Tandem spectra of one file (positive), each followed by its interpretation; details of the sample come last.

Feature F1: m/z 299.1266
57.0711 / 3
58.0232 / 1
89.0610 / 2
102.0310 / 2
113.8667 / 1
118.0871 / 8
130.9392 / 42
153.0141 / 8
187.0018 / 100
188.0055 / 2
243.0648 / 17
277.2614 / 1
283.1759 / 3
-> Low-mass fragments fit 118.0871 C5H12NO2+. RT 5.8 min.

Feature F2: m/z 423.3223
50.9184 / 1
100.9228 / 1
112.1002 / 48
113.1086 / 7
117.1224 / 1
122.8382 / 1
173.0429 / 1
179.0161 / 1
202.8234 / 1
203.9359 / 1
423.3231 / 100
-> Unassigned. RT 5.5 min.

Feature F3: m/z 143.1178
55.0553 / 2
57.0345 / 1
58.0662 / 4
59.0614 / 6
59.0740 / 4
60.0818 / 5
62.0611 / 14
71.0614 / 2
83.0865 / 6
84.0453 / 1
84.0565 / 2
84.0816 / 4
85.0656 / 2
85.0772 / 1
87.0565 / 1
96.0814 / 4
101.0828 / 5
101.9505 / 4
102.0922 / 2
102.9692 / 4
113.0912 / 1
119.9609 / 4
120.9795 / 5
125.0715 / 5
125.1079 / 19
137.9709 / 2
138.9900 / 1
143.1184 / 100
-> Low-mass fragments fit 125.1079 C7H13N2+, 102.0922 C5H12NO+, 101.0828 C3H9N4+, 96.0814 C6H10N+, 85.0656 C5H9O+, 84.0816 C5H10N+, 84.0453 C4H6NO+. RT 6.9 min.

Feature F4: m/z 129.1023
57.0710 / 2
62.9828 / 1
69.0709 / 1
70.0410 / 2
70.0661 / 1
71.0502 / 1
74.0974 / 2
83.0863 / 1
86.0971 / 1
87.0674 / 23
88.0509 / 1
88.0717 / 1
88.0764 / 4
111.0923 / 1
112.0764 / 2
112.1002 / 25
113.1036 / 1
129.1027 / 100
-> Low-mass fragments fit 112.0764 C6H10NO+, 88.0764 C4H10NO+. RT 7.8 min.

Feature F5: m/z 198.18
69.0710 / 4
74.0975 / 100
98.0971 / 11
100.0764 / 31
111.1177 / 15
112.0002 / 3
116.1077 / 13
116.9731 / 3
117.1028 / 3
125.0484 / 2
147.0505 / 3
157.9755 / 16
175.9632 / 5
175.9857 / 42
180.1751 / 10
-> No confident match or formula. RT 6.5 min.

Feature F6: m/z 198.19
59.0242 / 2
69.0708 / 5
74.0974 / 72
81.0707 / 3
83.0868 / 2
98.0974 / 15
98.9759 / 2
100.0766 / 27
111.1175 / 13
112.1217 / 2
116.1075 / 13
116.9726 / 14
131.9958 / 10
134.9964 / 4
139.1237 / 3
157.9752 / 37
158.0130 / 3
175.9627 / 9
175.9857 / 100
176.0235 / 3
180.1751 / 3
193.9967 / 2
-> Not annotated. RT 6.8 min.

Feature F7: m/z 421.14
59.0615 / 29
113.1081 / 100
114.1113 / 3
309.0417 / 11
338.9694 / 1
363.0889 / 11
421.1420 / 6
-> Low-mass fragments fit 113.1081 C6H13N2+. RT 8.3 min.

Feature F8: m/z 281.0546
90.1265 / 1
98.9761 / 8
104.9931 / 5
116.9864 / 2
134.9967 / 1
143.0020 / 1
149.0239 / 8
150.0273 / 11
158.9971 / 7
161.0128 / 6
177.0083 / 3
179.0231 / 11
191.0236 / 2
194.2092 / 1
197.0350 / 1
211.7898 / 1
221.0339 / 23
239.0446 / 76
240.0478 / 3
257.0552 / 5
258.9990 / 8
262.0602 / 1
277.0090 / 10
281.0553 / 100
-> Unassigned. RT 9.6 min.

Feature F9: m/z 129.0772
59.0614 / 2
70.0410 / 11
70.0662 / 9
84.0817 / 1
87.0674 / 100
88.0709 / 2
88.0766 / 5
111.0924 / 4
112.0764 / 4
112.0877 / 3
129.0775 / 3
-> No annotation. RT 7.0 min.

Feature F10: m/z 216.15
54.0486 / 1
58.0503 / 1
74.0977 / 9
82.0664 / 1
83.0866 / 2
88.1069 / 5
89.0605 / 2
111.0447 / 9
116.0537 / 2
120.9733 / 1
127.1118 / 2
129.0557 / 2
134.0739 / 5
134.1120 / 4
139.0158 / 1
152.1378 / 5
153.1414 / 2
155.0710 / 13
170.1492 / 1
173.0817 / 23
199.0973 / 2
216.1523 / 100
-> Unassigned. RT 5.9 min.

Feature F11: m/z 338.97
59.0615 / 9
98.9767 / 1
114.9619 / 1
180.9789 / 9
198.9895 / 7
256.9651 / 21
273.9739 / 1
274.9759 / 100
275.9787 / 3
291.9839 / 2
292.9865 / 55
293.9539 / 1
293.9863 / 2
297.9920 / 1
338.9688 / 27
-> Likely inorganic or metal-containing ion. RT 8.7 min.

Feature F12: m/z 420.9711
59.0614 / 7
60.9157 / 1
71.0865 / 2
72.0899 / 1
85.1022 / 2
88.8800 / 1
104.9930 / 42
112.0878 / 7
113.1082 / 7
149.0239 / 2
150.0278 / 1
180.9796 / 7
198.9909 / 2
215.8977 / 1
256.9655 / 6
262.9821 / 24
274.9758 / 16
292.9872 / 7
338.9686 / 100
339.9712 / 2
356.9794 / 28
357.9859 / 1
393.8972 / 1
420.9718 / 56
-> Likely inorganic or metal-containing ion. RT 8.8 min.

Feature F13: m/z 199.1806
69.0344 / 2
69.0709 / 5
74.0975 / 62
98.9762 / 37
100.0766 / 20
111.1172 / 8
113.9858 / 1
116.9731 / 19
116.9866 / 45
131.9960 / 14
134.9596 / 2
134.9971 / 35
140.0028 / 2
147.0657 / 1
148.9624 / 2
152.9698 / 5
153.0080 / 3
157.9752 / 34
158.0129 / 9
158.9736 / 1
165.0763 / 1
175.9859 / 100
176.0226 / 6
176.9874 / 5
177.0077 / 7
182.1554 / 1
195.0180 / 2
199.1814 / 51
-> Low-mass fragments fit 111.1172 C8H15+, 100.0766 C5H10NO+. RT 9.6 min.

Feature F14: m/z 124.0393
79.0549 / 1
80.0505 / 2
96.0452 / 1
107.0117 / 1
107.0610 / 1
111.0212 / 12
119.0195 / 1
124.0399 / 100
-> Low-mass fragments fit 96.0452 C5H6NO+. RT 6.0 min.

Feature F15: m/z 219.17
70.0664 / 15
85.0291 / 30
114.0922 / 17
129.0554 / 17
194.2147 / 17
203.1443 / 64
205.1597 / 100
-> Low-mass fragments fit 114.0922 C6H12NO+. RT 6.0 min.

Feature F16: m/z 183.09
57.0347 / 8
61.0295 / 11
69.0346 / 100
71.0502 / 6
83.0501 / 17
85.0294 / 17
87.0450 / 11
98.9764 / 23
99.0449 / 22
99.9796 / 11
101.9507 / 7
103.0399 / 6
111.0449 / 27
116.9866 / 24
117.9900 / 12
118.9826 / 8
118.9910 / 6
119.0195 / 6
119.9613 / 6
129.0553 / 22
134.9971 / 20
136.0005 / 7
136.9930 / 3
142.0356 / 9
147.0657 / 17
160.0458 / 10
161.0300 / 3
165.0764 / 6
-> Low-mass fragments fit 129.0553 C6H9O3+, 111.0449 C6H7O2+. RT 9.6 min.

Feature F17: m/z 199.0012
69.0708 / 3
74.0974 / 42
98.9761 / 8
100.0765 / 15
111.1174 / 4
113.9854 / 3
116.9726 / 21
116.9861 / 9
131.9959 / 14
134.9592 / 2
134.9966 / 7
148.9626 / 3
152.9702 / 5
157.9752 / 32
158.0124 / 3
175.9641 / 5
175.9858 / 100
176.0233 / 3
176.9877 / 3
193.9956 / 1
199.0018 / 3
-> Likely metal adduct ion. RT 7.3 min.

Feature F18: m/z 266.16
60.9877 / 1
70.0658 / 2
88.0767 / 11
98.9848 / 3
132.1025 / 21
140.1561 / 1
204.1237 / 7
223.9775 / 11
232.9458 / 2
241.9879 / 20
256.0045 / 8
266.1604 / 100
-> Low-mass fragments fit 132.1025 C6H14NO2+, 70.0658 C4H8N+. RT 6.4 min.

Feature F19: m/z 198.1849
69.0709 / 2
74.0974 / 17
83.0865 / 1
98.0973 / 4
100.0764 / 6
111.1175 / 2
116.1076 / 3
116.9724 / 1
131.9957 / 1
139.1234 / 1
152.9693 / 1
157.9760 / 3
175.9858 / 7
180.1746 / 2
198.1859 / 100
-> Low-mass fragments fit 116.1076 C6H14NO+, 111.1175 C8H15+, 100.0764 C5H10NO+, 98.0973 C6H12N+. RT 6.7 min.

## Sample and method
Mass spectrometer: Q Exactive
Preparation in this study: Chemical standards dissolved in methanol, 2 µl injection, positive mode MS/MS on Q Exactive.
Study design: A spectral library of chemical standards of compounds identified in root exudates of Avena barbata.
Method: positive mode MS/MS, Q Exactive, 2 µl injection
Extract: methanol
Run type: standard
Material: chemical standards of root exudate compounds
Dataset: Library of exudate compounds
Keywords: Exudates, compounds, LCMS
